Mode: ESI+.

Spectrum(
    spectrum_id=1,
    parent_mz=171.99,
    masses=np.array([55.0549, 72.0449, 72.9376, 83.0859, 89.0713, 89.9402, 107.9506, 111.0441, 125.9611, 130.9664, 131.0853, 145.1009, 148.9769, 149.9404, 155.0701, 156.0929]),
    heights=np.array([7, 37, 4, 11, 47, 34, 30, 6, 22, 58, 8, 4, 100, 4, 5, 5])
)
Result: Likely inorganic or metal-containing ion. Estimated probability 0.80. RT 2.2 min.

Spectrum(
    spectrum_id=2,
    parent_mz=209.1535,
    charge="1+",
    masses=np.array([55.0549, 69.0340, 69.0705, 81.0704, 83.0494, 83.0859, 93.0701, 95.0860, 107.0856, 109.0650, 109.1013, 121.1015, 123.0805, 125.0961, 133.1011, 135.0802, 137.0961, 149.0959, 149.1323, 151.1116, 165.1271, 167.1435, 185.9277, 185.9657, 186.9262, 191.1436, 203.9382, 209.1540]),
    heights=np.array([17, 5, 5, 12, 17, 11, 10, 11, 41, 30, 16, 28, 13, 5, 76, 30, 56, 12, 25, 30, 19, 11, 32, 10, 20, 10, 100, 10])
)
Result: Low-mass fragments fit 167.1435 C11H19O+, 151.1116 C10H15O+, 149.1323 C11H17+, 137.0961 C9H13O+, 125.0961 C8H13O+, 123.0805 C8H11O+, 109.1013 C8H13+, 109.0650 C7H9O+, 107.0856 C8H11+, 95.0860 C7H11+, 93.0701 C7H9+, 83.0859 C6H11+, 83.0494 C5H7O+, 81.0704 C6H9+, 69.0705 C5H9+, 69.0340 C4H5O+, 55.0549 C4H7+. RT 2.2 min.

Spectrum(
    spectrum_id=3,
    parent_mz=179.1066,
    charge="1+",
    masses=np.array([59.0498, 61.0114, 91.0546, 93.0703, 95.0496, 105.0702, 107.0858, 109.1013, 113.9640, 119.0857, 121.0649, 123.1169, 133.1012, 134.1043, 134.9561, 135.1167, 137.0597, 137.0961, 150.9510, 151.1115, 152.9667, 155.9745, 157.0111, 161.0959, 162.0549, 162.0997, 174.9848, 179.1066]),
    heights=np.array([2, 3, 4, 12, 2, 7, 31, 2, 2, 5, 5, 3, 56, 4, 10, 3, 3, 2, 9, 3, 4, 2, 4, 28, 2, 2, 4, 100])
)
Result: Low-mass fragments fit 121.0649 C8H9O+, 119.0857 C9H11+, 107.0858 C8H11+, 105.0702 C8H9+, 93.0703 C7H9+, 91.0546 C7H7+. RT 2.3 min.

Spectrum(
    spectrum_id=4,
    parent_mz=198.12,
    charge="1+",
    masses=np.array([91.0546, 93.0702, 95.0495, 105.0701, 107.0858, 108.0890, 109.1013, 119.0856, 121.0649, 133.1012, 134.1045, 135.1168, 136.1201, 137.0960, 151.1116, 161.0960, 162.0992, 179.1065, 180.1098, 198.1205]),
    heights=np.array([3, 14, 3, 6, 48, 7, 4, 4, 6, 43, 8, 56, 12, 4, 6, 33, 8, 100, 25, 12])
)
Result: [M+H]+ of C11H16O3, probably Loliolide, CC1(C)CC(O)CC2(C)OC(=O)C=C12. Likely class: Benzofurans. What was isolated is the M+1 isotope of that ion. Estimated probability 0.79. RT 2.3 min.

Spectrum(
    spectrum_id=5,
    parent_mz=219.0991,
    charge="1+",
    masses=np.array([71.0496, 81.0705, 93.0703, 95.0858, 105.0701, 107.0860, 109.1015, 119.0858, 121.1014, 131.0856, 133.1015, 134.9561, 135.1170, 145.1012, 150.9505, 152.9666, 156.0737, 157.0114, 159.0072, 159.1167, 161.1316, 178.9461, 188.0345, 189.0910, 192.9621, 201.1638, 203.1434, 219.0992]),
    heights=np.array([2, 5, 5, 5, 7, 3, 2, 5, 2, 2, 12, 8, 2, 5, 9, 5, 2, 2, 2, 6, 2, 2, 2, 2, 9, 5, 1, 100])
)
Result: Low-mass fragments fit 119.0858 C9H11+, 109.1015 C8H13+, 107.0860 C8H11+, 105.0701 C8H9+, 95.0858 C7H11+, 93.0703 C7H9+, 81.0705 C6H9+, 71.0496 C4H7O+. RT 2.3 min.

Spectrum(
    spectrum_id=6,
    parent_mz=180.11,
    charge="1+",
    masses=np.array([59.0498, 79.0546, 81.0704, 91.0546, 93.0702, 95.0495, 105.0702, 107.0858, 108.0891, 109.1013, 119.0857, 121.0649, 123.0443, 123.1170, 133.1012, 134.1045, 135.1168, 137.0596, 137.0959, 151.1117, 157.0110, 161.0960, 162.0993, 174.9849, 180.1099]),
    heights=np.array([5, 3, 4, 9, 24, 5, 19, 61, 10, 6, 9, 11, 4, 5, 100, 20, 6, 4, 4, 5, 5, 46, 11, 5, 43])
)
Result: Likely formula C11H14O2 ([M+H]+, ion C11H15O2+). What was isolated is the M+1 isotope of that ion. Estimated probability 0.79. RT 2.3 min.

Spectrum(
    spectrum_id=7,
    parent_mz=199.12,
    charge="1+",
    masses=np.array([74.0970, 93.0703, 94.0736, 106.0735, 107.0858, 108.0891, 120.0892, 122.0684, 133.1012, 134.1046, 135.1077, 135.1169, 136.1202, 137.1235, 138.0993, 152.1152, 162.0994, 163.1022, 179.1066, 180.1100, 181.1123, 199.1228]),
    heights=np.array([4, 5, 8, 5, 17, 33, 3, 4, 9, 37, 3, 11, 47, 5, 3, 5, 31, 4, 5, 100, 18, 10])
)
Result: Low-mass fragments fit 107.0858 C8H11+, 93.0703 C7H9+. RT 2.3 min.

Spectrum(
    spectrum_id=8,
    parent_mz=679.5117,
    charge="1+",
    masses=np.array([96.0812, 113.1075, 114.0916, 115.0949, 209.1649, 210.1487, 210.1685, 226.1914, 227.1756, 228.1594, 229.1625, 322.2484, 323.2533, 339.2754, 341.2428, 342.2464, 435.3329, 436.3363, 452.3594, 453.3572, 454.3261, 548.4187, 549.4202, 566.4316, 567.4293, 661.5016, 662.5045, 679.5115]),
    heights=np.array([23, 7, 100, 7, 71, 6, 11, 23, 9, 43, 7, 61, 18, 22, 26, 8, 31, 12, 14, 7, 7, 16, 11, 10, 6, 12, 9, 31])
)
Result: Low-mass fragments fit 114.0916 C6H12NO+, 113.1075 C6H13N2+, 96.0812 C6H10N+. RT 2.3 min.

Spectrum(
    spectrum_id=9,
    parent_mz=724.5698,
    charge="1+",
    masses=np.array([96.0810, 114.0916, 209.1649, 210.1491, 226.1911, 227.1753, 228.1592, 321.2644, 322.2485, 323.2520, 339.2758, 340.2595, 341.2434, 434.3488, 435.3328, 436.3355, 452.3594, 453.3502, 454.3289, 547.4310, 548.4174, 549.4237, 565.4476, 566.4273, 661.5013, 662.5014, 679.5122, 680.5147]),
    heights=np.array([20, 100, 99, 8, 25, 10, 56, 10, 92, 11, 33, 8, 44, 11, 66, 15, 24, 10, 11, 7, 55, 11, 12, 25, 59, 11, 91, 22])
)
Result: Low-mass fragments fit 114.0916 C6H12NO+, 96.0810 C6H10N+. RT 2.3 min.

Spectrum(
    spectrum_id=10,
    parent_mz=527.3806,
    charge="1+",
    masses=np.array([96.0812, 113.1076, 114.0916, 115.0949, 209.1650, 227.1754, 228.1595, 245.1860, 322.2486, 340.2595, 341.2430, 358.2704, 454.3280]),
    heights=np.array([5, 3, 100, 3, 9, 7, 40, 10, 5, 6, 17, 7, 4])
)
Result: Low-mass fragments fit 114.0916 C6H12NO+. RT 2.3 min.

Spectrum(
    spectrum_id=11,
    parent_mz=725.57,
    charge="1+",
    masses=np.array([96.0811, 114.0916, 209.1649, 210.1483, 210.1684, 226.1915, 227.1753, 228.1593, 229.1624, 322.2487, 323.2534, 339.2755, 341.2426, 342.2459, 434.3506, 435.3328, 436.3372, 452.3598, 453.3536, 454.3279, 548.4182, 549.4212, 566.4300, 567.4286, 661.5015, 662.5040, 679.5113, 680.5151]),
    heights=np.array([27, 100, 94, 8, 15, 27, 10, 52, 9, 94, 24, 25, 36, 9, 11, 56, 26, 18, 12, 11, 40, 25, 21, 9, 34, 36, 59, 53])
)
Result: Low-mass fragments fit 114.0916 C6H12NO+, 96.0811 C6H10N+. RT 2.3 min.

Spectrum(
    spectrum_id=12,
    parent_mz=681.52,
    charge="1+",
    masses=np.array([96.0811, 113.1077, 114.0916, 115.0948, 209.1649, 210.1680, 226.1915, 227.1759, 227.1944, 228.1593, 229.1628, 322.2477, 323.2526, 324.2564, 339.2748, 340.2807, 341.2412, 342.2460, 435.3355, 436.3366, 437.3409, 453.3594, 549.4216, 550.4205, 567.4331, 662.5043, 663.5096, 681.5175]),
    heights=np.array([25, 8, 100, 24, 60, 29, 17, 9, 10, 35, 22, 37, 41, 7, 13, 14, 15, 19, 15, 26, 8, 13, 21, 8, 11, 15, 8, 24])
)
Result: Best ion formula, uncertain: C36H67N6O6+. What was isolated is the M+2 isotope of that ion. Estimated probability 0.52. RT 2.3 min.

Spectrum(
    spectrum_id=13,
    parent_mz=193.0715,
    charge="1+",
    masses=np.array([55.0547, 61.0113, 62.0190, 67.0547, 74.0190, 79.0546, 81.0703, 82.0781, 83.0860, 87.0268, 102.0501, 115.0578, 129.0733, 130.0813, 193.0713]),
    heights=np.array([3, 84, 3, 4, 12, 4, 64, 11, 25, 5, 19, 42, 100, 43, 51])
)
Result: No annotation. RT 2.3 min.

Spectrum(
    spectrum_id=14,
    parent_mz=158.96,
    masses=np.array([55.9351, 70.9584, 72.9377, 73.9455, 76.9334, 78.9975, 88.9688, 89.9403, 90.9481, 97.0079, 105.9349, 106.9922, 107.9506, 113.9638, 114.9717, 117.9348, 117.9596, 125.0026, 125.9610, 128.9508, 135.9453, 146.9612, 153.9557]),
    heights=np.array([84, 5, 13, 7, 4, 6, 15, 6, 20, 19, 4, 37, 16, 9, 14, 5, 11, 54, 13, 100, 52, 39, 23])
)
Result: Likely inorganic or metal-containing ion. Estimated probability 0.80. RT 2.4 min.

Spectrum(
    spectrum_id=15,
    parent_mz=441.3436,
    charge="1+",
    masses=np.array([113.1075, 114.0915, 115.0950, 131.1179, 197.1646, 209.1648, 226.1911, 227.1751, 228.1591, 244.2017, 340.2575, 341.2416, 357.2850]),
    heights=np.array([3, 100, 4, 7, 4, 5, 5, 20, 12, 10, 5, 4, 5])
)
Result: Low-mass fragments fit 131.1179 C6H15N2O+, 114.0915 C6H12NO+. RT 2.4 min.

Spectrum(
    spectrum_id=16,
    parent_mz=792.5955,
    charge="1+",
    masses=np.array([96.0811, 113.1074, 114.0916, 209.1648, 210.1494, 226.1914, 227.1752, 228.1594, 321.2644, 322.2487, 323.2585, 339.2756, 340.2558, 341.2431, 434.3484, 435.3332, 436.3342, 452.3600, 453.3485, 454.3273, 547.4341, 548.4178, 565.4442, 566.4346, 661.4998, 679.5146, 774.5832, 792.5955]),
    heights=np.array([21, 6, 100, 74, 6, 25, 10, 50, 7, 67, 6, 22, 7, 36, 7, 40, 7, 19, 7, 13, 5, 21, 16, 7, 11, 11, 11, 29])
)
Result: Low-mass fragments fit 114.0916 C6H12NO+, 113.1074 C6H13N2+, 96.0811 C6H10N+. RT 2.4 min.

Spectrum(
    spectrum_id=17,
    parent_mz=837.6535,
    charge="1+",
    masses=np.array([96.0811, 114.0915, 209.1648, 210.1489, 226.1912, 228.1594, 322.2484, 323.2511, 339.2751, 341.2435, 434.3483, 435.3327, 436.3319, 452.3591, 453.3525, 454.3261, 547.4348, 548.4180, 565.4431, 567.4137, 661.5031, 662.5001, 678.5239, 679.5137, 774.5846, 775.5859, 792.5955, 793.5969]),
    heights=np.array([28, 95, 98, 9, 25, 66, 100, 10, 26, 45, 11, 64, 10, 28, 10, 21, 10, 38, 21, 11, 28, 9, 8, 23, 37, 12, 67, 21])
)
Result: Low-mass fragments fit 114.0915 C6H12NO+, 96.0811 C6H10N+. RT 2.4 min.

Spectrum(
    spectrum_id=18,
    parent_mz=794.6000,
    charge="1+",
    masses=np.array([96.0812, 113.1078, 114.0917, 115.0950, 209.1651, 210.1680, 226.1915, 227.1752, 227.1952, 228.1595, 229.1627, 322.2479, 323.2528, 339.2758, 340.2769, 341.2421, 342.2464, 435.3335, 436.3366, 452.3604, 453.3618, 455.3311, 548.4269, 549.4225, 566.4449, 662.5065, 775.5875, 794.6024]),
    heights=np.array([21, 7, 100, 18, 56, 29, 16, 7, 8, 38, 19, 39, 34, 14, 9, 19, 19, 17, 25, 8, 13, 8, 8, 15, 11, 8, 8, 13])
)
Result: Low-mass fragments fit 114.0917 C6H12NO+, 113.1078 C6H13N2+, 96.0812 C6H10N+. RT 2.4 min.

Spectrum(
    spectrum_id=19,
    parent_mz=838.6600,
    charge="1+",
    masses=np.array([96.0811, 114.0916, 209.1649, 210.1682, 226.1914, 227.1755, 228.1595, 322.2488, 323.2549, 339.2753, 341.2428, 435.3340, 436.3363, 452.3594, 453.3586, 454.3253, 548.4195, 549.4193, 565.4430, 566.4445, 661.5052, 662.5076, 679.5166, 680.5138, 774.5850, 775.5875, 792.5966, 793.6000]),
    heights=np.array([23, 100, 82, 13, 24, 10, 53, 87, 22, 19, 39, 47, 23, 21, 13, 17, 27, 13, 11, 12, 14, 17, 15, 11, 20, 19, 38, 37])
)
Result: Low-mass fragments fit 114.0916 C6H12NO+, 96.0811 C6H10N+. RT 2.4 min.

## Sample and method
Organism: Euphorbiaceae
Instrument: Q-Exactive Plus
Preparation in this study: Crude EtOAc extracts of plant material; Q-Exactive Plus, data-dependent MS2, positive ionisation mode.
Setting: New Caledonia
Material: plant crude extract
Method: Q-Exactive Plus, ddMS2, positive mode
Extract: ethyl acetate
Title: New Caledonian Euphorbiaceae part1
